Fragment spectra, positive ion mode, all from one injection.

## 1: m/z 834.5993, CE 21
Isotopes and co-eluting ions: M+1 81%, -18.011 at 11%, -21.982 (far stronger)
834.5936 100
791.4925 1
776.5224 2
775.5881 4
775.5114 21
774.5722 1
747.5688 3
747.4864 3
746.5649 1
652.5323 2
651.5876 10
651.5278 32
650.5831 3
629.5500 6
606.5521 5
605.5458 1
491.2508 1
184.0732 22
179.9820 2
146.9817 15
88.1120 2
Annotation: Probably PC 38:3, C46H86NO8P, as [M+Na]+. Another ion of the same compound would help confirm this. Retention time: 477 s.
Fragment ions: 88.1120 C5H14N+ | 146.9817 C2H5NaO4P+ | 179.9820 C5H4NNaO3P+ | 629.5500 C41H73O4+ | 747.5688 C45H80O6P+ (loss of CH6NNaO2) | 775.5881 C46H82NO6P+• | 834.5936 C46H86NNaO8P+ (precursor)

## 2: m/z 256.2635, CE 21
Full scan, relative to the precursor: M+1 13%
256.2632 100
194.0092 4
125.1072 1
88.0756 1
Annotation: Ion formula probably C16H34NO+. A better scan would help confirm this. Retention time: 478 s.

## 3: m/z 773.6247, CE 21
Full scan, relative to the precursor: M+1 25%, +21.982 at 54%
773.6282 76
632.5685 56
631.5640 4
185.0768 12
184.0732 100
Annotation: Probably PC O-36:2, C44H86NO7P, as [M+H]+. What was isolated is the M+1 isotope of that ion. Retention time: 479 s.

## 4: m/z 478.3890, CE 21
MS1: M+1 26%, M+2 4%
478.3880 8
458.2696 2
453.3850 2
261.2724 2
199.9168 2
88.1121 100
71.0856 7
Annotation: Ion formula probably C29H52NO4+. Class: Steroids and steroid derivatives. Retention time: 481 s.
Fragment ions: 71.0856 C5H11+ | 88.1121 C5H14N+ | 478.3880 C29H52NO4+ (precursor)

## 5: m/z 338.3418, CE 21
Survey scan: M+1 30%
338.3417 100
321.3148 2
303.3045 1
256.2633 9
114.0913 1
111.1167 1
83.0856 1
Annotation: Likely formula C22H43NO ([M+H]+, ion C22H44NO+). Retention time: 481 s.
Ranked candidates for C22H43NO [M+H]+: 11% N-cyclohexylhexadecanamide, CCCCCCCCCCCCCCCC(=O)NC1CCCCC1 | 89% other
Fragment ions: 83.0856 C6H11+ | 111.1167 C8H15+ | 114.0913 C6H12NO+ | 256.2633 C16H34NO+ (loss of C6H10) | 303.3045 C22H39+ (loss of H2O + NH3) | 321.3148 C22H41O+ (loss of NH3) | 338.3417 C22H44NO+ (precursor)

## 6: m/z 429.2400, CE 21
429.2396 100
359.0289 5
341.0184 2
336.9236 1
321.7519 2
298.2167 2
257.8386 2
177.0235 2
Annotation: Likely siloxane background ion. A better scan would help confirm this. Retention time: 481 s.

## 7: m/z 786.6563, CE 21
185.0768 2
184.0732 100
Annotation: Probably SM 40:2;O2, C45H89N2O6P, as [M+H]+. What was isolated is the M+1 isotope of that ion. The spectrum may be mixed. Retention time: 483 s.

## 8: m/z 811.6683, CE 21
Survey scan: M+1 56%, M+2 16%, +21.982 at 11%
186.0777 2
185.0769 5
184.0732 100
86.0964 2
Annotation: A weak lead: SM 42:3;O2, C47H91N2O6P, [M+H]+. Retention time: 484 s.
Fragment ions: 184.0732 C5H15NO4P+

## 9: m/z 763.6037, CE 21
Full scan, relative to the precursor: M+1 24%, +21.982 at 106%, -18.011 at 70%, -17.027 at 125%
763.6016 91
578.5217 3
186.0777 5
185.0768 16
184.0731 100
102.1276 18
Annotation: A weak lead: PC 34:0, C42H84NO8P, [M+H]+. What was isolated is the M+1 isotope of that ion. Retention time: 485 s.

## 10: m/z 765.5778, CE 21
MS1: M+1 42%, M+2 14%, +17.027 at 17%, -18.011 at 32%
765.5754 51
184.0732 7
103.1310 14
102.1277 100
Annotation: Ion formula probably C43H83NaO7P+. Another ion of the same compound would help confirm this. Some main peaks are unassigned, so the spectrum may be mixed. Retention time: 485 s.

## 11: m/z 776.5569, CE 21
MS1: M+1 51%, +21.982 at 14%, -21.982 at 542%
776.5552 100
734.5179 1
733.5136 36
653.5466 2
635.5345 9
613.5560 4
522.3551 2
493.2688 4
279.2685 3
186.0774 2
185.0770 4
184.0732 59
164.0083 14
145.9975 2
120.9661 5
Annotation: Ion formula probably C43H80NNaO7P+. Retention time: 485 s.
Fragment ions: 164.0083 C2H8NNaO4P+ | 279.2685 C19H35O+ | 493.2688 C25H43NaO6P+ | 613.5560 C41H73O3+ (loss of C2H7NNaO4P) | 733.5136 C41H75NaO7P+ (loss of C2H5N) | 776.5552 C43H80NNaO7P+ (precursor)

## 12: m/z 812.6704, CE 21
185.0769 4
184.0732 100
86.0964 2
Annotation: Probably SM 42:3;O2, C47H91N2O6P, as [M+H]+. What was isolated is the M+1 isotope of that ion. The spectrum may be mixed. Retention time: 486 s.

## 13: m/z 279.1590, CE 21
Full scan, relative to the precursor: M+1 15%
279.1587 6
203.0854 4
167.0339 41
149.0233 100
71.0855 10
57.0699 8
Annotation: Tentatively MEHP, CCCCC(CC)COC(=O)c1ccccc1C(=O)O (C16H22O4, [M+H]+). Class: Benzene and substituted derivatives. Retention time: 486 s.
Ranked candidates for C16H22O4 [M+H]+: 67% MEHP, CCCCC(CC)COC(=O)c1ccccc1C(=O)O | 4% Octyl hydrogen phthalate, CCCCCCCCOC(=O)c1ccccc1C(=O)O | 29% other
Fragment ions: 57.0699 C4H9+ | 71.0855 C5H11+ | 149.0233 C8H5O3+ (loss of C8H18O) | 167.0339 C8H7O4+ (loss of C8H16) | 279.1587 C16H23O4+ (precursor)

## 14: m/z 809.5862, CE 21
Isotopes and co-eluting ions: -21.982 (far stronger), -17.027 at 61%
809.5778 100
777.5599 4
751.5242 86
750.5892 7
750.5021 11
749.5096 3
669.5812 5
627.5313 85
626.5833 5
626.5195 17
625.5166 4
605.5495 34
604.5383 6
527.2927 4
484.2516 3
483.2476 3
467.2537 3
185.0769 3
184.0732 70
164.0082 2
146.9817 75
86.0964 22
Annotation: Ion formula probably C46H83NO8P+. What was isolated is the M+1 isotope of that ion. Retention time: 486 s.

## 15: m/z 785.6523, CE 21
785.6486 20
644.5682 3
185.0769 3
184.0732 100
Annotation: Probably SM 40:2;O2, C45H89N2O6P, as [M+H]+. The spectrum may be mixed. Retention time: 489 s.
Fragment ions: 184.0732 C5H15NO4P+ | 785.6486 C45H90N2O6P+ (precursor)

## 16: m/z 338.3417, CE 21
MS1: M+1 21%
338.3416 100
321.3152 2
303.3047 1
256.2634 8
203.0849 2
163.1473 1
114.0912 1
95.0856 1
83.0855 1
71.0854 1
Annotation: Likely formula C22H43NO ([M+H]+, ion C22H44NO+). Retention time: 490 s.
Fragment ions: 71.0854 C5H11+ | 83.0855 C6H11+ | 95.0856 C7H11+ | 114.0912 C6H12NO+ | 163.1473 C12H19+ (loss of C10H25NO) | 256.2634 C16H34NO+ (loss of C6H10) | 303.3047 C22H39+ (loss of H2O + NH3) | 321.3152 C22H41O+ (loss of NH3) | 338.3416 C22H44NO+ (precursor)

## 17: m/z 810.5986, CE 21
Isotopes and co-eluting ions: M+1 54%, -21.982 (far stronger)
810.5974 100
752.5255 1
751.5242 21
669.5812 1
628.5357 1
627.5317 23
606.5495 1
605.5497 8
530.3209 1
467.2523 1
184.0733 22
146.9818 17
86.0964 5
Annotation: Ion formula C44H86NNaO8P+; adduct and structure open. A better scan would help confirm this. Retention time: 490 s.
Fragment ions: 86.0964 C5H12N+ | 146.9818 C2H5NaO4P+ | 605.5497 C39H73O4+ | 627.5317 C39H72NaO4+ (loss of C5H14NO4P) | 751.5242 C41H77NaO8P+ (loss of C3H9N) | 810.5974 C44H86NNaO8P+ (precursor)

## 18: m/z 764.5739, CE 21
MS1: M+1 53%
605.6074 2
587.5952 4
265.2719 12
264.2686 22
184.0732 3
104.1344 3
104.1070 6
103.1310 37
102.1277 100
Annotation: No formula scored well. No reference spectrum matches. Retention time: 490 s.

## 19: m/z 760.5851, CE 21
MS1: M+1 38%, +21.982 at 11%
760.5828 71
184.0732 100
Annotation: Likely formula C42H82NO8P ([M+H]+, ion C42H83NO8P+). Class: Glycerophospholipids. Retention time: 493 s.
Fragment ions: 184.0732 C5H15NO4P+ | 760.5828 C42H83NO8P+ (precursor)

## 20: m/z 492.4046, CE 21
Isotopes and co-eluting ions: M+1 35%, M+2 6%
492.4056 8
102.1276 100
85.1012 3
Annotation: Tentatively CCCCCCNC(=O)CCC(C)C1CCC2C3C(O)CC4CC(O)CCC4(C)C3CC(O)C12C (C30H53NO4, [M+H]+). Retention time: 494 s.
Ranked candidates for C30H53NO4 [M+H]+: 51% CCCCCCNC(=O)CCC(C)C1CCC2C3C(O)CC4CC(O)CCC4(C)C3CC(O)C12C | 4% CCCCCCNC(=O)CCC(C)C1CCC2C3C(O)C(O)C4CC(O)CCC4(C)C3CCC12C (in silico) | 45% other
Fragment ions: 102.1276 C6H16N+ | 492.4056 C30H54NO4+ (precursor)

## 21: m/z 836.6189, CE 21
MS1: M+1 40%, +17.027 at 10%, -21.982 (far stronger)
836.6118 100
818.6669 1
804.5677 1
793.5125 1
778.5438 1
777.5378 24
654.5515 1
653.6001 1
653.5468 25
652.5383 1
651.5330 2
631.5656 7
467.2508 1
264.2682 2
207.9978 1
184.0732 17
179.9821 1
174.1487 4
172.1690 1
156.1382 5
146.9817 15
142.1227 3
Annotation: Probably PC 40:5, C48H86NO8P, as [M+H]+. Retention time: 494 s.
Fragment ions: 142.1227 C8H16NO+ | 156.1382 C9H18NO+ | 174.1487 C9H20NO2+ | 184.0732 C5H15NO4P+ | 264.2682 C18H34N+ | 631.5656 C41H75O4+ | 653.5468 C36H78O7P+ (loss of C12H9NO) | 653.6001 C41H82O3P+ (loss of C7H5NO5) | 836.6118 C48H87NO8P+ (precursor)

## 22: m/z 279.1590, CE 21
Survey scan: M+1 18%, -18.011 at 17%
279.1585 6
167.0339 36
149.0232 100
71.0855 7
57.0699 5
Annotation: Tentatively MEHP, CCCCC(CC)COC(=O)c1ccccc1C(=O)O (C16H22O4, [M+H]+). Class: Benzene and substituted derivatives. Retention time: 495 s.
Ranked candidates for C16H22O4 [M+H]+: 67% MEHP, CCCCC(CC)COC(=O)c1ccccc1C(=O)O | 4% Octyl hydrogen phthalate, CCCCCCCCOC(=O)c1ccccc1C(=O)O | 29% other
Fragment ions: 57.0699 C4H9+ | 71.0855 C5H11+ | 149.0232 C8H5O3+ (loss of C8H18O) | 167.0339 C8H7O4+ (loss of C8H16) | 279.1585 C16H23O4+ (precursor)

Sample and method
Organism: Homo sapiens; human cytomegalovirus
Acquired on: Thermo Orbitrap Exploris 240
Study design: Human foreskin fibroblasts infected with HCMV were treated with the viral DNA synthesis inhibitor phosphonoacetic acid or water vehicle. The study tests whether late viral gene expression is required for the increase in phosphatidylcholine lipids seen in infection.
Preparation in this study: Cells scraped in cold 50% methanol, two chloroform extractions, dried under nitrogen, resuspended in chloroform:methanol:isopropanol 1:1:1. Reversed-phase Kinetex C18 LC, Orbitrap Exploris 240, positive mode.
Time: 72 hours post infection
Treatment: HCMV infection with vehicle (water)
Material: cultured primary fibroblast cells
Strain: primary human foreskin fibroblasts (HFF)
Method: positive mode, reversed phase C18
Data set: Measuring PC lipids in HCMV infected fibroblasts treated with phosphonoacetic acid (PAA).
